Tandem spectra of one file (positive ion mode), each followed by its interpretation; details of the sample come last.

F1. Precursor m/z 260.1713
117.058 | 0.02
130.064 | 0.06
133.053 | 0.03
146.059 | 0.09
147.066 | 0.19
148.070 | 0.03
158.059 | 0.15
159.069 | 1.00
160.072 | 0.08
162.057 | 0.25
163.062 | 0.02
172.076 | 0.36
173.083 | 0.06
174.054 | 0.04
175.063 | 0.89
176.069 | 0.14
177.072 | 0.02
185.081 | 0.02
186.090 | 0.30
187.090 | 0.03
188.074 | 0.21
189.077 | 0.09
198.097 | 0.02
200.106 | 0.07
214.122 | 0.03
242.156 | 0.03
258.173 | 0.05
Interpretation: Probably not a sample metabolite as such: calcium adduct ion, CaC15H26N+. A better scan would help confirm this. (p = 0.80). Retention 237 s.

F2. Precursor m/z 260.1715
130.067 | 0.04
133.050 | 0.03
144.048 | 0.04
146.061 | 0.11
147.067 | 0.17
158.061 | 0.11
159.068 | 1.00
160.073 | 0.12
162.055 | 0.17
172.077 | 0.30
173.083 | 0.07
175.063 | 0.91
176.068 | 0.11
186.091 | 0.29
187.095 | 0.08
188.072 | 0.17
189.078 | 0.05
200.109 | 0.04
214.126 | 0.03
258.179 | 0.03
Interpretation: Probably not a sample metabolite as such: calcium adduct ion, CaC15H26N+. (p = 0.82). Retention 239 s.

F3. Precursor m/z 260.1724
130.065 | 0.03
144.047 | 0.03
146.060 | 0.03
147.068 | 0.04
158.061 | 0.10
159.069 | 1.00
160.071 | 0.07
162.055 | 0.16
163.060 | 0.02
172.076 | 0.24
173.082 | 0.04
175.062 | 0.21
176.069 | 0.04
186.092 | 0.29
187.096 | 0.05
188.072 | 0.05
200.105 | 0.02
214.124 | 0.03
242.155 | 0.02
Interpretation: Probably not a sample metabolite as such: calcium adduct ion, CaC15H26N+. (p = 0.70). Retention 241 s.

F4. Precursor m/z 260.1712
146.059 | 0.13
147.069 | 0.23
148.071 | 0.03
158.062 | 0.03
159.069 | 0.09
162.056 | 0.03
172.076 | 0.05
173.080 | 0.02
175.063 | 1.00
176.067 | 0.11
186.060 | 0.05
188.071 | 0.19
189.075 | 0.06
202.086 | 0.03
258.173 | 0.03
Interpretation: Probably not a sample metabolite as such: calcium adduct ion, CaC15H26N+. A better scan would help confirm this. (p = 0.66). Retention 247 s.

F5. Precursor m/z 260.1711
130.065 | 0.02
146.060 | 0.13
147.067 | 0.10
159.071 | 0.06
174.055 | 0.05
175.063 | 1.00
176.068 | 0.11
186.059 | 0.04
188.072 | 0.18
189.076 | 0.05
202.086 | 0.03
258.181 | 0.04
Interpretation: Probably not a sample metabolite as such: calcium adduct ion, CaC15H26N+. A better scan would help confirm this. (p = 0.76). Retention 249 s.

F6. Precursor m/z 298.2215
84.958 | 0.04
146.052 | 0.03
158.059 | 0.04 (C10H8NO+)
159.068 | 0.43
160.077 | 0.08 (C10H10NO+)
162.050 | 0.05
170.100 | 0.04
172.077 | 0.36 (C11H10NO+)
173.082 | 0.14
174.096 | 0.04
176.078 | 0.03
179.145 | 0.03 (C12H19O+)
183.074 | 0.04
184.079 | 0.04
186.087 | 0.07
196.069 | 0.03
198.090 | 0.07 (C13H12NO+)
210.069 | 0.03
212.092 | 0.03
217.134 | 0.03
252.020 | 0.03
256.165 | 0.03
273.960 | 0.05
289.048 | 0.03
293.890 | 0.03
294.142 | 0.03
296.198 | 0.05
298.217 | 1.00 (precursor)
Interpretation: Tentatively CCCCCCCCC=CCc1cc(=O)c2ccccc2[nH]1 or a related isomer (C20H27NO, [M+H]+). Class: Quinolines and derivatives. (p = 0.64). Retention 258 s.
Chance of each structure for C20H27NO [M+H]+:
- CCCCCCCCC=CCc1cc(=O)c2ccccc2[nH]1: 0.50
- 2-[(E)-dec-1-enyl]-1-methylquinolin-4-one, CCCCCCCCC=Cc1cc(=O)c2ccccc2n1C: 0.06
- 2-octyl-1-prop-1-enylquinolin-4-one, CC=Cn1c(CCCCCCCC)cc(=O)c2ccccc21: 0.04
- something else: 0.40

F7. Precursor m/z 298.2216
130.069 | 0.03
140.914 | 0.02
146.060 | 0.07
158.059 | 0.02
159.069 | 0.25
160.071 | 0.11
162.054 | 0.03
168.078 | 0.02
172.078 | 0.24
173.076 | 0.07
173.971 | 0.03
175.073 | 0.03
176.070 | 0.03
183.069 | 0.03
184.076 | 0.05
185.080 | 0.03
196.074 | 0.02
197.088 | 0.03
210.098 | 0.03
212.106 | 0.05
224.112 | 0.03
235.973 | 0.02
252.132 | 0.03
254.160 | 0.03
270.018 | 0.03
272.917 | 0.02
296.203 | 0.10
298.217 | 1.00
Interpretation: Ion formula probably C20H28NO+. Retention 260 s.

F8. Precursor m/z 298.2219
85.041 | 0.07
144.076 | 0.06
145.056 | 0.05
158.062 | 0.17
159.069 | 1.00
160.075 | 0.07
161.095 | 0.09 (C11H13O+)
172.077 | 0.94 (C11H10NO+)
173.086 | 0.21
174.065 | 0.06
183.065 | 0.17
184.079 | 0.14
185.091 | 0.05
186.094 | 0.06
199.101 | 0.05
210.096 | 0.14
211.097 | 0.12
212.109 | 0.10 (C14H14NO+)
212.919 | 0.05
214.120 | 0.05 (C14H16NO+)
216.084 | 0.05
224.131 | 0.06
240.133 | 0.12
247.056 | 0.06
256.206 | 0.05 (C18H26N+)
258.159 | 0.06
282.251 | 0.06
296.204 | 0.18
Interpretation: Tentatively CCCCCCCCC=CCc1cc(=O)c2ccccc2[nH]1 or a related isomer (C20H27NO, [M+H]+). (p = 0.64). Retention 262 s.
Chance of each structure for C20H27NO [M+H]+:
- CCCCCCCCC=CCc1cc(=O)c2ccccc2[nH]1: 0.50
- 2-[(E)-dec-1-enyl]-1-methylquinolin-4-one, CCCCCCCCC=Cc1cc(=O)c2ccccc2n1C: 0.06
- 2-octyl-1-prop-1-enylquinolin-4-one, CC=Cn1c(CCCCCCCC)cc(=O)c2ccccc21: 0.04
- something else: 0.40

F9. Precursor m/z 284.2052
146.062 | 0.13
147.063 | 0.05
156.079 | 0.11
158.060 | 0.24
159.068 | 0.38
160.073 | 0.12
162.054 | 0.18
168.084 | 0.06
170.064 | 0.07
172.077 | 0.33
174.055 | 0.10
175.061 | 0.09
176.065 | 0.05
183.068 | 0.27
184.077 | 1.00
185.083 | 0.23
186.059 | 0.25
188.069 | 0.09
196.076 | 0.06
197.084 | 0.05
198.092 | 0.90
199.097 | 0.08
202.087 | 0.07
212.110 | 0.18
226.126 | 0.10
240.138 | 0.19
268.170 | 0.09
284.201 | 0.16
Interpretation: Probably not a sample metabolite as such: calcium adduct ion, CaC15H32O2+. A better scan would help confirm this. (p = 0.73). Retention 264 s.

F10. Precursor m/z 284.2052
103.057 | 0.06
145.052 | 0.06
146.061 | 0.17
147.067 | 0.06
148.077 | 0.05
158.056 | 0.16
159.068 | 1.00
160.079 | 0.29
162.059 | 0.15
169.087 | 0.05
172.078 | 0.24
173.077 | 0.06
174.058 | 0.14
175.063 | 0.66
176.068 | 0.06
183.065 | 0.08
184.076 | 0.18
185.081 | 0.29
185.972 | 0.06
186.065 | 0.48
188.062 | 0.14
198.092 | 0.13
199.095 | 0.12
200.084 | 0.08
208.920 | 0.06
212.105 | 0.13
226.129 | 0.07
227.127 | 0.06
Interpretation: Probably not a sample metabolite as such: calcium adduct ion, CaC15H32O2+. A better scan would help confirm this. (p = 0.69). Retention 272 s.

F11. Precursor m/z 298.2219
130.062 | 0.02
144.074 | 0.02
146.054 | 0.01
158.063 | 0.04
159.068 | 0.38
160.075 | 0.04 (C10H10NO+)
167.079 | 0.01
172.076 | 0.44 (C11H10NO+)
173.083 | 0.08
174.086 | 0.03
175.062 | 0.01
183.071 | 0.01
184.076 | 0.07 (C12H10NO+)
185.079 | 0.03
186.093 | 0.02
197.007 | 0.01
197.088 | 0.01
198.091 | 0.04 (C13H12NO+)
199.101 | 0.02
200.111 | 0.02
210.093 | 0.05
211.100 | 0.02
212.106 | 0.02 (C14H14NO+)
258.220 | 0.01
296.203 | 0.09
298.219 | 1.00 (precursor)
Interpretation: Tentatively CCCCCCCCC=CCc1cc(=O)c2ccccc2[nH]1 or a related isomer (C20H27NO, [M+H]+). Class: Quinolines and derivatives. (p = 0.51). Retention 274 s.
Chance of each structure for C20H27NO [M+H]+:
- CCCCCCCCC=CCc1cc(=O)c2ccccc2[nH]1: 0.51
- 2-[(E)-dec-1-enyl]-1-methylquinolin-4-one, CCCCCCCCC=Cc1cc(=O)c2ccccc2n1C: 0.06
- 2-octyl-1-prop-1-enylquinolin-4-one, CC=Cn1c(CCCCCCCC)cc(=O)c2ccccc21: 0.04
- something else: 0.39

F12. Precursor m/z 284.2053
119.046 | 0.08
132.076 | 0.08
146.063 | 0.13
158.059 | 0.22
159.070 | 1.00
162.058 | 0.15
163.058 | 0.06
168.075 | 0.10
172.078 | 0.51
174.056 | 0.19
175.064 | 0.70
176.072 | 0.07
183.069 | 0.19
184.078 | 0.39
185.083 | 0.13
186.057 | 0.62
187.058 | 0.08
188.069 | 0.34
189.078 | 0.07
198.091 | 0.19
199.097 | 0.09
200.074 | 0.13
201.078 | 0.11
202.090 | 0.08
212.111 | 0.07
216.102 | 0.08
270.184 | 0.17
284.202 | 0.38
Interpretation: Probably not a sample metabolite as such: calcium adduct ion, CaC15H32O2+. A better scan would help confirm this. (p = 0.72). Retention 275 s.

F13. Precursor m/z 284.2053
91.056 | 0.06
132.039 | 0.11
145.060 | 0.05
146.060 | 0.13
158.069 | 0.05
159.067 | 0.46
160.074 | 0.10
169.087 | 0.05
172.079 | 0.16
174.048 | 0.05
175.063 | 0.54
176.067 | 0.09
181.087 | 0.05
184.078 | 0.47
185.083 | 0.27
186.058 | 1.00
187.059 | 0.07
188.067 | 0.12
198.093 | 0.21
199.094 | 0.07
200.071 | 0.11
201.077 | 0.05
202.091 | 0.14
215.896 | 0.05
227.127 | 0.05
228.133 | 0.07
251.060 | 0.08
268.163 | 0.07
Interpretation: Probably not a sample metabolite as such: calcium adduct ion, CaC13H30N3O+. (p = 0.91). Retention 276 s.

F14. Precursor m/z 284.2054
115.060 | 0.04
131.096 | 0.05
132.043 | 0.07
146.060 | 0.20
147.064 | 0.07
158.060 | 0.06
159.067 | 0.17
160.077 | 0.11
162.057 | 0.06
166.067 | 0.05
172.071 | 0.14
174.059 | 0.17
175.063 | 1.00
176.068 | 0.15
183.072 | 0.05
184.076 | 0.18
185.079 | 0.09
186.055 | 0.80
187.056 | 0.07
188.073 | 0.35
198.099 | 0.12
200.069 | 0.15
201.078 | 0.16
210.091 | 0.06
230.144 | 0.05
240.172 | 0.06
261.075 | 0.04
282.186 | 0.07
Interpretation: Probably not a sample metabolite as such: calcium adduct ion, CaC13H30N3O+. (p = 0.91). Retention 278 s.

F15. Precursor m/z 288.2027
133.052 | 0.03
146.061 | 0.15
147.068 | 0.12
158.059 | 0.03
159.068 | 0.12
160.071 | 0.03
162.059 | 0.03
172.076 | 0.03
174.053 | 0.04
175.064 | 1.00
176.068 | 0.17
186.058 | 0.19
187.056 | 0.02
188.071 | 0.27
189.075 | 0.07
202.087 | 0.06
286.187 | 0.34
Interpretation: Probably not a sample metabolite as such: magnesium adduct ion, MgC14H29N2ONa+. (p = 0.58). Retention 280 s.

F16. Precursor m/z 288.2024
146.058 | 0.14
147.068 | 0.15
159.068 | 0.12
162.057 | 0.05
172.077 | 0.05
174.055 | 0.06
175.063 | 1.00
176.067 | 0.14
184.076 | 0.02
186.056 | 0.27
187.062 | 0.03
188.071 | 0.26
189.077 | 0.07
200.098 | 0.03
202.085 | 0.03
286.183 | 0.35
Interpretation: Probably not a sample metabolite as such: magnesium adduct ion, MgC14H29N2ONa+. (p = 0.58). Retention 282 s.

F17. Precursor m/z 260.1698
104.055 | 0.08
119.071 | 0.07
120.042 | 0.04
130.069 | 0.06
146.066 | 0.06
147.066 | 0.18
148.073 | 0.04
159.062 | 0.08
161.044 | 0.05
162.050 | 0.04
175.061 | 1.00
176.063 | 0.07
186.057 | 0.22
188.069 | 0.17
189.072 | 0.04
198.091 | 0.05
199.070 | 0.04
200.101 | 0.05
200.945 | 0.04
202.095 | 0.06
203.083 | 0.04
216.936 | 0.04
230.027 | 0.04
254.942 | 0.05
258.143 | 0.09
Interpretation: Probably not a sample metabolite as such: calcium adduct ion, CaC15H26N+. A better scan would help confirm this. (p = 0.68). Retention 282 s.

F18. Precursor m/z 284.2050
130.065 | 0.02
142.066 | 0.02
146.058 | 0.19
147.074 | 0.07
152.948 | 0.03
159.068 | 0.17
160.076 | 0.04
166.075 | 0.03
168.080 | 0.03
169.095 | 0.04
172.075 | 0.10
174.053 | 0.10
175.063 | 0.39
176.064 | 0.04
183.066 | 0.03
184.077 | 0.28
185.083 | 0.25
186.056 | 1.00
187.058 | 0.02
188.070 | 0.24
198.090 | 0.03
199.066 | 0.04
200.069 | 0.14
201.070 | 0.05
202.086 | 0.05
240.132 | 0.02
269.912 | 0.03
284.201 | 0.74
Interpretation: Probably not a sample metabolite as such: calcium adduct ion, CaC13H30N3O+. (p = 0.91). Retention 285 s.

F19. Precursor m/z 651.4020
107.081 | 0.08
129.060 | 0.18
129.125 | 0.09
135.121 | 0.19
137.126 | 0.07
153.127 | 0.78 (C10H17O+)
154.128 | 0.15
169.087 | 0.08 (C9H13O3+)
171.069 | 0.05
171.138 | 1.00 (C10H19O2+)
172.139 | 0.13
173.139 | 0.06
189.145 | 0.15
196.069 | 0.09
239.096 | 0.10
245.096 | 0.06 (C18H13O+)
248.088 | 0.06
274.994 | 0.05
275.184 | 0.05 (C14H27O5+)
293.120 | 0.18
298.241 | 0.05
333.996 | 0.06
352.320 | 0.10
381.842 | 0.09
382.154 | 0.08
390.674 | 0.08
413.149 | 0.07
610.289 | 0.05
Interpretation: Ion formula probably C32H59O13+. A better scan would help confirm this. (p = 0.69). Retention 285 s.
Chance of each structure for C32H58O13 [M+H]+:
- Rha-Rha-C10-C10, CCCCCCCC(CC(=O)O)OC(=O)CC(CCCCCCC)OC1OC(C)C(O)C(O)C1OC1OC(C)C(O)C(O)C1O: 0.38
- CCCCCCCC(CC(=O)O)OC(=O)CC(CCCCCCC)OC1OC(C)C(O)C(OC2OC(C)C(O)C(O)C2O)C1O: 0.07
- something else: 0.55

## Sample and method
Organism: Pseudomonas aeruginosa
MS platform: microTOF LC
Study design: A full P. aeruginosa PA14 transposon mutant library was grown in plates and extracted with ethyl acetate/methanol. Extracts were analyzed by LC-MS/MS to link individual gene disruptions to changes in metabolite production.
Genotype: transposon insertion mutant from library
Strain: PA14
Extract: ethyl acetate/methanol
Dataset: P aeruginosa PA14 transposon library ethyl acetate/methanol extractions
